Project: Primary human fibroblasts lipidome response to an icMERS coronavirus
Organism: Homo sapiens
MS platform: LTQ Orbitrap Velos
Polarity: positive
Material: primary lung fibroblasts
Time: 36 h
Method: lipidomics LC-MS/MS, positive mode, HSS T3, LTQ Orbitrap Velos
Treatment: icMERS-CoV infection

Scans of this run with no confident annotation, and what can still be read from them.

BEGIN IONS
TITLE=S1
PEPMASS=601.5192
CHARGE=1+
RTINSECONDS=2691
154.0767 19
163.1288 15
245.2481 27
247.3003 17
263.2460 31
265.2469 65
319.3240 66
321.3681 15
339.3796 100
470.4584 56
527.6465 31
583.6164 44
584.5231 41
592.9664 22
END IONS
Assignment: Ion formula probably C39H69O4+. Some main peaks are unassigned, so the spectrum may be mixed.

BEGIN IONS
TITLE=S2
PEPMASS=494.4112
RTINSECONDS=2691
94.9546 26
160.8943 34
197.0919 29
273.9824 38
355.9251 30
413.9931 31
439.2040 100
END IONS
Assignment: Ion formula probably C30H54NO4+. The selected precursor is its M+2 isotope peak.

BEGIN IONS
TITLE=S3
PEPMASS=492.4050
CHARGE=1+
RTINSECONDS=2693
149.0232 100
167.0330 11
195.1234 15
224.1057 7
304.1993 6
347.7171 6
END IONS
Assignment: Ion formula probably C30H54NO4+. (p = 0.83).
Assigned peaks: 167.0330: C8H7O4+ | 149.0232: C8H5O3+
Ranked candidates for C30H50O4 [M+NH4]+: Diundecyl phthalate, CCCCCCCCCCCOC(=O)c1ccccc1C(=O)OCCCCCCCCCCC (0.35) | bis(9-methyldecyl) benzene-1,2-dicarboxylate, CC(C)CCCCCCCCOC(=O)c1ccccc1C(=O)OCCCCCCCCC(C)C (0.04) | 2-O-(9-methyldecyl) 1-O-undecyl benzene-1,2-dicarboxylate, CCCCCCCCCCCOC(=O)c1ccccc1C(=O)OCCCCCCCCC(C)C (0.04) | 1-O-decyl 2-O-dodecyl benzene-1,2-dicarboxylate, CCCCCCCCCCCCOC(=O)c1ccccc1C(=O)OCCCCCCCCCC (0.03) | something else (0.54)
